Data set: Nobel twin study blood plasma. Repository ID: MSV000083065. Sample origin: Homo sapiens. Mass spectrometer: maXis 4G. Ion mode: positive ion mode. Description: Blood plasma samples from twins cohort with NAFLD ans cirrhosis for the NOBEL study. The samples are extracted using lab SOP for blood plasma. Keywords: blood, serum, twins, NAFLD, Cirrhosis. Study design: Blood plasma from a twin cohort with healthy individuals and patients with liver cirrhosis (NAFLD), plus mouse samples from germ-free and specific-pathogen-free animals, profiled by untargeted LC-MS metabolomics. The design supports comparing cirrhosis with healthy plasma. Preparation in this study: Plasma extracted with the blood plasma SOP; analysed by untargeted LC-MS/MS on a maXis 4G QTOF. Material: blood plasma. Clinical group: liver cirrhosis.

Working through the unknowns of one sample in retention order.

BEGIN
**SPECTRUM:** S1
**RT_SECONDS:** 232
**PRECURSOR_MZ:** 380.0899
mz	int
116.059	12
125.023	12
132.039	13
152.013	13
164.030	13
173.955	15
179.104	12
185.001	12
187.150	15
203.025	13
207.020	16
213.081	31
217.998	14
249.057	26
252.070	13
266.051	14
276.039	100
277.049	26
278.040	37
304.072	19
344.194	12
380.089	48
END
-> Best ion formula, uncertain: C18H19ClNO6+. This scan alone may not settle the call.

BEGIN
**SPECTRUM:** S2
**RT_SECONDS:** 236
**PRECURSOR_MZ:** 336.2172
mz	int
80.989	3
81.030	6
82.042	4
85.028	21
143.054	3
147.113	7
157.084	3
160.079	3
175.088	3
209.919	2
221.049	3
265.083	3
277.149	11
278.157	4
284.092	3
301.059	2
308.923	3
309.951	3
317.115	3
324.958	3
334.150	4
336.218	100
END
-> Composition C19H30NO4+; not identified further.

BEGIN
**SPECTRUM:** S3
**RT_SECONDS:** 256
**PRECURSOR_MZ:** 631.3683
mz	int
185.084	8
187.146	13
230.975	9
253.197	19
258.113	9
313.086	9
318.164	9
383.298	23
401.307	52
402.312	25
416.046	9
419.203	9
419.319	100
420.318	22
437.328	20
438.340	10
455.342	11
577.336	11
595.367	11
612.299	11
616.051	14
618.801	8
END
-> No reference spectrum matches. Formula: undetermined. Mass differences fit 3 H2O to 577.336.

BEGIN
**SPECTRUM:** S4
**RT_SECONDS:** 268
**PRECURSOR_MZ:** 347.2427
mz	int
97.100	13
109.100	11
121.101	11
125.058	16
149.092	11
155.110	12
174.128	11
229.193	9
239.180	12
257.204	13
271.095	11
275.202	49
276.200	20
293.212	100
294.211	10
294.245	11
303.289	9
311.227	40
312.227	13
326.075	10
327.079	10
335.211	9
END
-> Ion C18H35O6+, likely [M+H]+ of C18H34O6; structure open.

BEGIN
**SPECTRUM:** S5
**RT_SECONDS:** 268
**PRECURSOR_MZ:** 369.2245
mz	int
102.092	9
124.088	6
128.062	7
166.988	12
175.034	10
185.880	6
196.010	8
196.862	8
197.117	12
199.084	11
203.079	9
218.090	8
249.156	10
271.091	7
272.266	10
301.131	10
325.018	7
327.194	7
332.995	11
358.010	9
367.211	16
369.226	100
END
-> Best ion formula, uncertain: C18H34NaO6+. Another ion of the same compound would help confirm this.

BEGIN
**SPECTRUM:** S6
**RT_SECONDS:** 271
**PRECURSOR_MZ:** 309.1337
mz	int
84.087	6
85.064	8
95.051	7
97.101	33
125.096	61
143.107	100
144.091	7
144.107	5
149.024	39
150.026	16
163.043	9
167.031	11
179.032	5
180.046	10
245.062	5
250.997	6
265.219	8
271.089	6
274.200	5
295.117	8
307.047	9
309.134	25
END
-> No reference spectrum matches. Formula: undetermined. Low-mass fragments fit 125.096 C8H13O+, 97.101 C7H13+.

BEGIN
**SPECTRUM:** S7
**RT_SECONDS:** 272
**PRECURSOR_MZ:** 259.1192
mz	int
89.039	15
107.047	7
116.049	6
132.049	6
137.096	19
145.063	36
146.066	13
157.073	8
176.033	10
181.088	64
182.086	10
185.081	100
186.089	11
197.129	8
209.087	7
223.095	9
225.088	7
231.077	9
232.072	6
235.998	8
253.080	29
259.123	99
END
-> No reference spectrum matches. Formula: undetermined. Low-mass fragments fit 137.096 C9H13O+, 116.049 C8H6N+, 89.039 C7H5+.

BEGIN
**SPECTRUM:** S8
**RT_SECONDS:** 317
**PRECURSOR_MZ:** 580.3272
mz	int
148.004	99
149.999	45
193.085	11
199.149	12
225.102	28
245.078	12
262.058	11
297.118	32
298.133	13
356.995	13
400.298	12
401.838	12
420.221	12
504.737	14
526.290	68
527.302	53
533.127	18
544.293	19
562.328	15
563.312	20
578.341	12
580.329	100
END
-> Ion C29H51NNaO7S+, likely [M+Na]+ of C29H51NO7S; structure open. (p = 0.70).
Assigned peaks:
  148.004 = C2H7NNaO3S+
  149.999 = C5H5NNaOS+
  199.149 = C15H19+
  245.078 = C12H14NaO4+
  580.329 = C29H51NNaO7S+ (precursor)

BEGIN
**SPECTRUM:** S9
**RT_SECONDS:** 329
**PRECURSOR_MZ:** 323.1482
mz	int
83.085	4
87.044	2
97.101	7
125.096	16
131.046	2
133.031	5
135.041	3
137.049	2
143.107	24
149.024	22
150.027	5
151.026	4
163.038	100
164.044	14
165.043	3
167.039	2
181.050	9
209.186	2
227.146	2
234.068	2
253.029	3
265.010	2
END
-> Best ion formula, uncertain: C17H23O6+.

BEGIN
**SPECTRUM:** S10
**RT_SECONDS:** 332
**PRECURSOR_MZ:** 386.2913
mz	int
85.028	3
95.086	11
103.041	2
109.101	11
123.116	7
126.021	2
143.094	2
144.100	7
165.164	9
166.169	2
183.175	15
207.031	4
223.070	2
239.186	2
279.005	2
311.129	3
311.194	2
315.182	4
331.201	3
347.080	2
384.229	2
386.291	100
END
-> Best ion formula, uncertain: C21H40NO5+. (p = 0.54).
Assigned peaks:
  85.028 = C4H5O2+
  95.086 = C7H11+
  103.041 = C7H5N+•
  109.101 = C8H13+
  123.116 = C9H15+
  165.164 = C12H21+
  183.175 = C12H23O+
  386.291 = C21H40NO5+ (precursor)

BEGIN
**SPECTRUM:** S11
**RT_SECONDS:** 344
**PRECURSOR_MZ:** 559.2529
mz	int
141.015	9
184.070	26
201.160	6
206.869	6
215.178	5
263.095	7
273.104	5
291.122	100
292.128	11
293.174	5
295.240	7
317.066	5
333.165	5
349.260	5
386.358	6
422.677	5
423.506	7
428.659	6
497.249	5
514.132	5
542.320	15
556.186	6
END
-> Tentatively CCCCCc1oc(CCC(=O)O)c(C(=O)O)c1C (C14H20O5, [2M+Na]+). Another ion of the same compound would help confirm this. (p = 0.50).
Assigned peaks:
  141.015 = C4H6NaO4+
  291.122 = C16H19O5+
  293.174 = C17H25O4+
  317.066 = C16H13O7+
  497.249 = C27H38NaO7+

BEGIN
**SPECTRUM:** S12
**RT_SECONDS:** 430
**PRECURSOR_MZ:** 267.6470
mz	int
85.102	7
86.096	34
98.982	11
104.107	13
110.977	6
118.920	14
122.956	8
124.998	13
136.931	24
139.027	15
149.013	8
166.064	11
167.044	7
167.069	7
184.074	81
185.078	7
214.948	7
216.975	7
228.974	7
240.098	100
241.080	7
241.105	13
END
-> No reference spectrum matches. Formula: undetermined.

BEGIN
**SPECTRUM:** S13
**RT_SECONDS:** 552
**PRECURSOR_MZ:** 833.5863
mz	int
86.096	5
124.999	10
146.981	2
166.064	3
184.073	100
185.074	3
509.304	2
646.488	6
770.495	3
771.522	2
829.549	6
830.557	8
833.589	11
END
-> Likely the lipid PC 40:7 (C48H82NO8P, [M+H]+). The selected precursor is its M+1 isotope peak. (p = 0.80)

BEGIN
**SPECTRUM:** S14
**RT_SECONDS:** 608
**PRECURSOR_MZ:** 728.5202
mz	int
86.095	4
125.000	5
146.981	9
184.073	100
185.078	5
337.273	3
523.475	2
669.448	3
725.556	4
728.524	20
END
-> Best ion formula, uncertain: C38H76NNaO8P+. (p = 0.87).
Assigned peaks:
  146.981 = C2H5NaO4P+

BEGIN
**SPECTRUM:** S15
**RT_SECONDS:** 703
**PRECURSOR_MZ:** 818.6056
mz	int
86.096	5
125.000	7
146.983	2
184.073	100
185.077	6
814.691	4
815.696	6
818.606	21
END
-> Ion C48H85NO7P+, likely [M+H]+ of C48H84NO7P; structure open. (p = 0.88).
Assigned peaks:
  86.096 = C5H12N+
  125.000 = C2H6O4P+
  184.073 = C5H15NO4P+
  818.606 = C48H85NO7P+ (precursor)

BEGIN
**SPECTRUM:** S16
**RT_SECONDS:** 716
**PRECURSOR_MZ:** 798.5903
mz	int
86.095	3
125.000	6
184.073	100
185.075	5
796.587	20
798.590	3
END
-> Best ion formula, uncertain: C45H83NO8P+.

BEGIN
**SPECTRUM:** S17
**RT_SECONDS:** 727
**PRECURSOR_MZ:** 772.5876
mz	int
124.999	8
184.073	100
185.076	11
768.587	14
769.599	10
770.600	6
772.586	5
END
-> Best ion formula, uncertain: C43H83NO8P+. This scan alone may not settle the call. (p = 0.88).
Assigned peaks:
  184.073 = C5H15NO4P+
  772.586 = C43H83NO8P+ (precursor)

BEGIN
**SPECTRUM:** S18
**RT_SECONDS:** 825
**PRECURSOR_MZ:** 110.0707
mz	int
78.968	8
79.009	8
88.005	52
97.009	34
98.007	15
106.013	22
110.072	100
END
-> Ion C5H8N3+, likely [M+H]+ of C5H7N3; structure open.

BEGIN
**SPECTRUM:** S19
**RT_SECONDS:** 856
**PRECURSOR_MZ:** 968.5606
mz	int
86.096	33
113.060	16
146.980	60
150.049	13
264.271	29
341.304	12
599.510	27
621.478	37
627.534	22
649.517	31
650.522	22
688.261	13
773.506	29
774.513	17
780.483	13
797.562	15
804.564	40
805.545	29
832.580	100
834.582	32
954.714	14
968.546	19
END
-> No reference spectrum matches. Formula: undetermined. Low-mass fragments fit 113.060 C6H9O2+, 86.096 C5H12N+.

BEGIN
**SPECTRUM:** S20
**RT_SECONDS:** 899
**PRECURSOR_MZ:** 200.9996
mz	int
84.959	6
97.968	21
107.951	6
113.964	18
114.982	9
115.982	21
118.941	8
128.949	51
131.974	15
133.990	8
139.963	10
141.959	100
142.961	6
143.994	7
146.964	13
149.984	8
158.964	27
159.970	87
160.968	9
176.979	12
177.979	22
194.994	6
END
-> Reads as inorganic or metal-containing ion. (p = 0.65)

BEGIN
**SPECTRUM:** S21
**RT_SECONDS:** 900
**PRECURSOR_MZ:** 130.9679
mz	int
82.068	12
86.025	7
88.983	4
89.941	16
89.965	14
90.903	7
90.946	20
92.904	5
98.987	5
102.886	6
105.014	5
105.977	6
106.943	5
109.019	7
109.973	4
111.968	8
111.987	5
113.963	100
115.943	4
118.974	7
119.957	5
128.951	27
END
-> Reads as inorganic or metal-containing ion. (p = 0.65)

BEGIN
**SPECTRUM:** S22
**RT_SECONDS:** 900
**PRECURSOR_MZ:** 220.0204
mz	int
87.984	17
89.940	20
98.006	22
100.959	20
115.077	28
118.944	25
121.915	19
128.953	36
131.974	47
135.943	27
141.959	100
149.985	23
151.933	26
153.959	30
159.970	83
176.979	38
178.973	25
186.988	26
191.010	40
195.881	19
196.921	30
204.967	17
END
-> Reads as inorganic or metal-containing ion. (p = 0.65)

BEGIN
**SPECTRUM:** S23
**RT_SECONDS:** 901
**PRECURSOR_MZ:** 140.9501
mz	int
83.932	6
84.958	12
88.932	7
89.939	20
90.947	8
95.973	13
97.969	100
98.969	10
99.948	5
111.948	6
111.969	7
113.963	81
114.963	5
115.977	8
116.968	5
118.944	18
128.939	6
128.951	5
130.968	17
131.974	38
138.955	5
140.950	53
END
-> Reads as inorganic or metal-containing ion. (p = 0.80)

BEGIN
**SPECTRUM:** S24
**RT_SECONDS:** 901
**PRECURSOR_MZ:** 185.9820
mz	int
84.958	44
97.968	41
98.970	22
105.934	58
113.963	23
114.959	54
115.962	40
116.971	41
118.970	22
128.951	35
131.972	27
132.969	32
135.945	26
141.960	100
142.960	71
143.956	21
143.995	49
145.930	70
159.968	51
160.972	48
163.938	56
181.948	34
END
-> Reads as inorganic or metal-containing ion. (p = 0.65)
